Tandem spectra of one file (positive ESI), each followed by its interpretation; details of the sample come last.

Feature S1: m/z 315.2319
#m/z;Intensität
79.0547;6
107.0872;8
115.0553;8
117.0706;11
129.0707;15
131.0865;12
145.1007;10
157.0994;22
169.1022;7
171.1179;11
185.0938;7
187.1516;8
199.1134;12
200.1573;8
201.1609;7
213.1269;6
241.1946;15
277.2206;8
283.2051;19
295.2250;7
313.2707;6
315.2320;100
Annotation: Ion formula C21H31O2+; adduct and structure open. This scan alone may not settle the call. Eluted at 7.8 min.

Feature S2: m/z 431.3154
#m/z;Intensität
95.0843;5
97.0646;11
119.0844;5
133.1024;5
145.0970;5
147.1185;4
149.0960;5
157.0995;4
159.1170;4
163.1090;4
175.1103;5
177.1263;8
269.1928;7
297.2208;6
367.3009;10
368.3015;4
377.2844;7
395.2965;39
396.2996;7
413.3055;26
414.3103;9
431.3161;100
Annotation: Ion formula C27H43O4+; adduct and structure open. This scan alone may not settle the call. Eluted at 7.8 min.

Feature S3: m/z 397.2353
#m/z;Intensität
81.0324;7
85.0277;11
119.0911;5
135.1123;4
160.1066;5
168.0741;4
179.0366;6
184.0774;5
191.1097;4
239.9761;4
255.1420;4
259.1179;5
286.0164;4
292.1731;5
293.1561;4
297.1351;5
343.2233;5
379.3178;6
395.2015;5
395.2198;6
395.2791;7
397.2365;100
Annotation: Low-mass fragments fit 135.1123 C5H15N2O2+, 85.0277 C4H5O2+. Eluted at 7.8 min.

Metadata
Species: Homo sapiens
MS platform: maXis 4G
Preparation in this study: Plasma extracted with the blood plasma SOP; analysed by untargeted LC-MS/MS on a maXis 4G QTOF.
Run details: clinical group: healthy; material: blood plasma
Data set: Nobel twin study blood plasma
